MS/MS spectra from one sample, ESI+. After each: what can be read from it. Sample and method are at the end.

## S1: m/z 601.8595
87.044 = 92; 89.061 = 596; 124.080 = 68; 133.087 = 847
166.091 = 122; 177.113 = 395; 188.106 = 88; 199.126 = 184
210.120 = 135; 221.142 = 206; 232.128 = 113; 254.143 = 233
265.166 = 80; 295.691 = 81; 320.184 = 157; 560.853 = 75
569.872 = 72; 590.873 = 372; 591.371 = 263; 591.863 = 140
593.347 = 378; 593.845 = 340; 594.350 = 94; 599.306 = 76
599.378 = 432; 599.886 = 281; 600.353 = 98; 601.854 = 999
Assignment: By mass alone: 133.087 C6H13O3+, 89.061 C4H9O2+, 87.044 C4H7O2+. Formula: undetermined. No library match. Retention 3.6 min.

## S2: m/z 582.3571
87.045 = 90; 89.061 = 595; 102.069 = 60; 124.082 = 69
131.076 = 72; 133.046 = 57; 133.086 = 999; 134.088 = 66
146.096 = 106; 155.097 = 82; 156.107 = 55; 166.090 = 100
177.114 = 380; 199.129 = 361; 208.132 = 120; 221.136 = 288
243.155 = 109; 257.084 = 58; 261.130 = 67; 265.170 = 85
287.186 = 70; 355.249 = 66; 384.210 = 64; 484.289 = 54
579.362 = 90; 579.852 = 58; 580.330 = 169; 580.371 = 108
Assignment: By mass alone: 89.061 C4H9O2+, 87.045 C4H7O2+. Formula: undetermined. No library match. Retention 3.6 min.

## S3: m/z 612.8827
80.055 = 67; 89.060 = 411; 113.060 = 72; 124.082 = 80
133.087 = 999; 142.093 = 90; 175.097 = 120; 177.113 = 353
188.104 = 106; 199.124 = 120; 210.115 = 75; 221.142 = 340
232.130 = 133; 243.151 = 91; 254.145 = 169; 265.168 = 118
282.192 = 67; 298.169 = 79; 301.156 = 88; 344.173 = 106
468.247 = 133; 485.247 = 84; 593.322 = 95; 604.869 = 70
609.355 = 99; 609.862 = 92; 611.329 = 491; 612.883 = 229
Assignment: By mass alone: 133.087 C6H13O3+, 89.060 C4H9O2+. Formula: undetermined. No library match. Retention 3.6 min.

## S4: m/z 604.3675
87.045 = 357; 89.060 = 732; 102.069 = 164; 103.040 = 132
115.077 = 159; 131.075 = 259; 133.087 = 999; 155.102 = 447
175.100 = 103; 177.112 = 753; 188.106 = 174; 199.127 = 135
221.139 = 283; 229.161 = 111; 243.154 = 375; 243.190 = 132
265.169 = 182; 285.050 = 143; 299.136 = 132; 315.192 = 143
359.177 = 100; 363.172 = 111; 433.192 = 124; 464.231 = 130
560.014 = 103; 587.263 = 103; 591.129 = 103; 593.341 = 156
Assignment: Best ion formula, uncertain: C30H54NO11+. A better scan would help confirm this. Confidence 0.87. Retention 3.6 min.
Annotated peaks: 299.136: C11H23O9+; 285.050: C11H11NO8+•; 265.169: C15H23NO3+•; 229.161: C16H21O+; 221.139: C10H21O5+; 177.112: C8H17O4+; 175.100: C11H13NO+•; 133.087: C6H13O3+; 115.077: C6H11O2+; 103.040: C4H7O3+; 89.060: C4H9O2+; 87.045: C4H7O2+

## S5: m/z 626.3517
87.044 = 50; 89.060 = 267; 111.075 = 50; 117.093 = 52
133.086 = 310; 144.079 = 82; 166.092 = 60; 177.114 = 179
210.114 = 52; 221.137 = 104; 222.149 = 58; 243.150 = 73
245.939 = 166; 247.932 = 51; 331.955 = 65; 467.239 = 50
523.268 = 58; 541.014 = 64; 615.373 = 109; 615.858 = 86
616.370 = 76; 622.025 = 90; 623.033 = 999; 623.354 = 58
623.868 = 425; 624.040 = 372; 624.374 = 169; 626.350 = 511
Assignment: By mass alone: 89.060 C4H9O2+, 87.044 C4H7O2+. Formula: undetermined. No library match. Retention 3.6 min.

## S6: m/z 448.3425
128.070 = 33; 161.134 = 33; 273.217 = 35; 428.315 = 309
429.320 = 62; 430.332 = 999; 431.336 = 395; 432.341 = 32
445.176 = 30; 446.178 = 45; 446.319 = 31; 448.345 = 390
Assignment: Composition C27H46NO4+; not identified further. A better scan would help confirm this. Retention 3.6 min.

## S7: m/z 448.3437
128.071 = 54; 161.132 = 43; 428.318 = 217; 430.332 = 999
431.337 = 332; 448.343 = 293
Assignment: Composition C27H46NO4+; not identified further. A better scan would help confirm this. Retention 3.7 min.

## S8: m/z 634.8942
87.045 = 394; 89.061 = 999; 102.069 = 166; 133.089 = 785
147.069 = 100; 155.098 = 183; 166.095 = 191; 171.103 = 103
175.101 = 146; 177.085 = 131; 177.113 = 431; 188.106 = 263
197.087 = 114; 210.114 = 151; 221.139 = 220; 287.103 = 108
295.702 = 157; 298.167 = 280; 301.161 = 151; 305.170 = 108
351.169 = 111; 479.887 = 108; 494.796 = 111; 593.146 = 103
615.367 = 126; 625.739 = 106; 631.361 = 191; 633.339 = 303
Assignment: By mass alone: 89.061 C4H9O2+, 87.045 C4H7O2+. Formula: undetermined. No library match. Retention 3.7 min.

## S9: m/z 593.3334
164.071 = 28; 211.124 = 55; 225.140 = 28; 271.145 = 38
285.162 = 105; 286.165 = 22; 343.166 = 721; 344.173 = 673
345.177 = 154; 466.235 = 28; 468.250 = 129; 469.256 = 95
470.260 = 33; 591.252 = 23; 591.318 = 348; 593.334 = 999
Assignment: Ion C33H45N4O6+, likely [M+H]+ of C33H44N4O6; structure open. Retention 3.7 min.

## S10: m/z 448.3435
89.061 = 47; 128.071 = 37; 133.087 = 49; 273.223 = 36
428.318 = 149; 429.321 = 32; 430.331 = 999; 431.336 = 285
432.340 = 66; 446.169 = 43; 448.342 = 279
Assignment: Composition C27H46NO4+; not identified further. A better scan would help confirm this. Retention 3.7 min.

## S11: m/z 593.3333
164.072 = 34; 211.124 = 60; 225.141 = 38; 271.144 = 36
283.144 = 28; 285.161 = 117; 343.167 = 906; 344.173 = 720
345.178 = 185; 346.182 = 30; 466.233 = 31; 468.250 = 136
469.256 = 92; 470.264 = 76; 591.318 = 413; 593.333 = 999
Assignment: Ion C33H45N4O6+, likely [M+H]+ of C33H44N4O6; structure open. Retention 3.7 min.

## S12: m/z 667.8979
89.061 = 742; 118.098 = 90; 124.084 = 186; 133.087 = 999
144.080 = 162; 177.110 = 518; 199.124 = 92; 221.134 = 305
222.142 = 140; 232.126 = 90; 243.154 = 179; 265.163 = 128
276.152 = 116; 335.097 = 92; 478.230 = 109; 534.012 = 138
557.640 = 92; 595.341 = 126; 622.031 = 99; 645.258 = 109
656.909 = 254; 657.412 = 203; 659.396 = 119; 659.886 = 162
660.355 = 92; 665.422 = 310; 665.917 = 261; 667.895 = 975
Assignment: By mass alone: 133.087 C6H13O3+, 118.098 C4H12N3O+, 89.061 C4H9O2+. Formula: undetermined. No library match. Retention 3.7 min.

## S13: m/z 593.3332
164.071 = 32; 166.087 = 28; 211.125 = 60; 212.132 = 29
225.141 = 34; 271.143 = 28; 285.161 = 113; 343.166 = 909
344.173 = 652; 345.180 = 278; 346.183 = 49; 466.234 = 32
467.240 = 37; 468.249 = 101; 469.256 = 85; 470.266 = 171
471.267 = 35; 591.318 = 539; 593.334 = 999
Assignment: Ion C33H45N4O6+, likely [M+H]+ of C33H44N4O6; structure open. Likely class: Tetrapyrroles and derivatives. Confidence 0.86. Retention 3.7 min.
Annotated peaks: 593.334: precursor; 470.266: C26H36N3O5+ (C7H9NO lost); 345.180: C14H25N4O6+; 344.173: C14H24N4O6+•; 343.166: C19H23N2O4+; 285.161: C17H21N2O2+; 211.125: C14H15N2+
Chance of each structure for C33H44N4O6 [M+H]+: CCC1=C(C)C(=O)NC1CC1=NC(=Cc2[nH]c(CC3NC(=O)C(CC)C3C)c(C)c2CCC(=O)O)C(CCC(=O)O)=C1C (in silico): 0.12; CCC=C(C)C(Cc1[nH]c(C=C2N=C(CC3NC(=O)C(C)=C3CC)C(C)=C2CCC(=O)O)c(CCC(=O)O)c1C)NC=O: 0.04; not listed: 0.84

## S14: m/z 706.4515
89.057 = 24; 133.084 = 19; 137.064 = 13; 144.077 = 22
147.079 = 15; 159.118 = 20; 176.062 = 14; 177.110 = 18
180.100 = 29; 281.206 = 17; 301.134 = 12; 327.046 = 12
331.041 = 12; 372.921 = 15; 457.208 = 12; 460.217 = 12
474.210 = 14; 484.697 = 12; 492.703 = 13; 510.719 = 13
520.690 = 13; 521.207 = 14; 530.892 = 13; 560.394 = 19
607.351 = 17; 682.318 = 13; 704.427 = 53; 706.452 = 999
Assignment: Best ion formula, uncertain: C34H69KNO11+. This ion alone may not settle the call. Retention 3.7 min.

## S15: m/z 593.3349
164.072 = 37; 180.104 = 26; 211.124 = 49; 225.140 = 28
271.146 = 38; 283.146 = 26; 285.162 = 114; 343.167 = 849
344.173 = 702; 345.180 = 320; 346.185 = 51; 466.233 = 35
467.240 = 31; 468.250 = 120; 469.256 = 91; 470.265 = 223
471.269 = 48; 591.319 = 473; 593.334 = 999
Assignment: Ion C33H45N4O6+, likely [M+H]+ of C33H44N4O6; structure open. Likely class: Tetrapyrroles and derivatives. Confidence 0.87. Retention 3.8 min.
Annotated peaks: 593.334: precursor; 468.250: C26H34N3O5+ (C7H11NO lost); 345.180: C14H25N4O6+; 344.173: C14H24N4O6+•; 343.167: C19H23N2O4+; 285.162: C17H21N2O2+; 271.146: C16H19N2O2+; 211.124: C14H15N2+; 164.072: C9H10NO2+
Chance of each structure for C33H44N4O6 [M+H]+: CCC1=C(C)C(=O)NC1CC1=NC(=Cc2[nH]c(CC3NC(=O)C(CC)C3C)c(C)c2CCC(=O)O)C(CCC(=O)O)=C1C (in silico): 0.12; CCC=C(C)C(Cc1[nH]c(C=C2N=C(CC3NC(=O)C(C)=C3CC)C(C)=C2CCC(=O)O)c(CCC(=O)O)c1C)NC=O: 0.04; not listed: 0.84

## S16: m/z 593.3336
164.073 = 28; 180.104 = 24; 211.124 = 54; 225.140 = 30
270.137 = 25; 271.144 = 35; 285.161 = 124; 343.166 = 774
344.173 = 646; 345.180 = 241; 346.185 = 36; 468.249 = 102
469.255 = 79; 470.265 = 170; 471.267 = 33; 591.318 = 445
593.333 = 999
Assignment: Ion C33H45N4O6+, likely [M+H]+ of C33H44N4O6; structure open. Retention 3.8 min.

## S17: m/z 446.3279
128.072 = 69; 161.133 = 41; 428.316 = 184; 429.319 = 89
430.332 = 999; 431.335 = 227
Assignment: Composition C27H44NO4+; not identified further. A better scan would help confirm this. Retention 3.8 min.

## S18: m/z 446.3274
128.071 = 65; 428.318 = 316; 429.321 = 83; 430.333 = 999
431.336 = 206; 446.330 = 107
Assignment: Composition C27H44NO4+; not identified further. Retention 3.8 min.

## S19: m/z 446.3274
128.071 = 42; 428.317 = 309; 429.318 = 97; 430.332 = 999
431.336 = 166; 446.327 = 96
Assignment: Composition C27H44NO4+; not identified further. Retention 3.8 min.

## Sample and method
Organism or sample type: Homo sapiens
MS platform: maXis
Study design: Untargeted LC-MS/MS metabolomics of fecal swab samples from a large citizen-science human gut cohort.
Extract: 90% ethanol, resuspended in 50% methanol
Clinical group: healthy
Material: feces
Title: AmericanGut3K dataset
